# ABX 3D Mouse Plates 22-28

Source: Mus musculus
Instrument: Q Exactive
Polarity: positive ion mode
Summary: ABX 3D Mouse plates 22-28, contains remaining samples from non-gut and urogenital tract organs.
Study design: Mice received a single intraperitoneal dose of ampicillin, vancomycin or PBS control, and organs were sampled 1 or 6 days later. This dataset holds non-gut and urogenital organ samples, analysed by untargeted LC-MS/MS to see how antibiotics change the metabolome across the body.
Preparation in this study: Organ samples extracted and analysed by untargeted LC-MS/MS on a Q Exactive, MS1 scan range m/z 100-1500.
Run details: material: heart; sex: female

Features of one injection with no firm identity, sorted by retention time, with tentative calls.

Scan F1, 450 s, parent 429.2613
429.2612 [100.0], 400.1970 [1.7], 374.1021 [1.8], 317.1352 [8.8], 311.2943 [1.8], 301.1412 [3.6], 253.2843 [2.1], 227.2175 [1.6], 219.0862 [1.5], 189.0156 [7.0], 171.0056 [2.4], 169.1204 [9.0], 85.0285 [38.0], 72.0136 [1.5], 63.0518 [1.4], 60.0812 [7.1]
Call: Small ions: 85.0285 C4H5O2+, 60.0812 C3H10N+.

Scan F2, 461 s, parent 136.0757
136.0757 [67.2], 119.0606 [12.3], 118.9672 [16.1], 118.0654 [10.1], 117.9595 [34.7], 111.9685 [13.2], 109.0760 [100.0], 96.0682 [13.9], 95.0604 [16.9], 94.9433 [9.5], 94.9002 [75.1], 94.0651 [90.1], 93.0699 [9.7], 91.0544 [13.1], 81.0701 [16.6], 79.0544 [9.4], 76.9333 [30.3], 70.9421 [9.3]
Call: The ion is C8H10NO+.

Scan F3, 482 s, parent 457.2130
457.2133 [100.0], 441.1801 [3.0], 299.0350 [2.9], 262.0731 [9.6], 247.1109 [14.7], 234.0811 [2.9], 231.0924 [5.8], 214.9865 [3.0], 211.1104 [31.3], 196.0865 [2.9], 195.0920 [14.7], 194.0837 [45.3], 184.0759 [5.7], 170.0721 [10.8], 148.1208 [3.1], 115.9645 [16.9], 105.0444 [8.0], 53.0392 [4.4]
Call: [M+H]+ of C29H24N6, probably Sudan Black B, CC1(C)Nc2cccc3c(N=Nc4ccc(N=Nc5ccccc5)c5ccccc45)ccc(c23)N1. Likely class: Quinolines and derivatives.
Structure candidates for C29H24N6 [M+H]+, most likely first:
Sudan Black B, CC1(C)Nc2cccc3c(N=Nc4ccc(N=Nc5ccccc5)c5ccccc45)ccc(c23)N1: 0.78
CC1(C)Nc2cccc3ccc(N=Nc4ccc(N=Nc5ccccc5)c5ccccc45)c(c23)N1: 0.03
something else: 0.19
Peaks:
457.2133 precursor
247.1109 C16H13N3+•
231.0924 C16H11N2+ from *c1ccc(N=Nc2ccccc2)c2ccccc12
211.1104 C13H13N3+•
195.0920 C13H11N2+
194.0837 C13H10N2+•
170.0721 C10H8N3+
105.0444 C6H5N2+ from *N=Nc1ccccc1
53.0392 C4H5+

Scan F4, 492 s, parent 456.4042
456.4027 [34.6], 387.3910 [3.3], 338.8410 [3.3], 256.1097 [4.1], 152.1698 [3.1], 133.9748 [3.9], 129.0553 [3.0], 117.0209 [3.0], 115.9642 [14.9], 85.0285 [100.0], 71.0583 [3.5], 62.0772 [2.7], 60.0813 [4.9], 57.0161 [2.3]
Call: The ion is C27H54NO4+. A better scan would help confirm this.
Peaks:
456.4027 precursor
85.0285 C4H5O2+
60.0813 C3H10N+

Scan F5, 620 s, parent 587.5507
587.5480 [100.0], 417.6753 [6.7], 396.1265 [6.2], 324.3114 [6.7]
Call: Tentative composition C36H72N2NaO2+. This ion alone may not settle the call.

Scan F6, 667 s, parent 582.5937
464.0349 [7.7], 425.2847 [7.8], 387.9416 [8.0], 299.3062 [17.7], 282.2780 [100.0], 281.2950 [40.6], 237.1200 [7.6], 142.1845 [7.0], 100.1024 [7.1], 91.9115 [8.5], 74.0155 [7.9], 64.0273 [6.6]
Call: Tentative composition C36H76N3O2+.
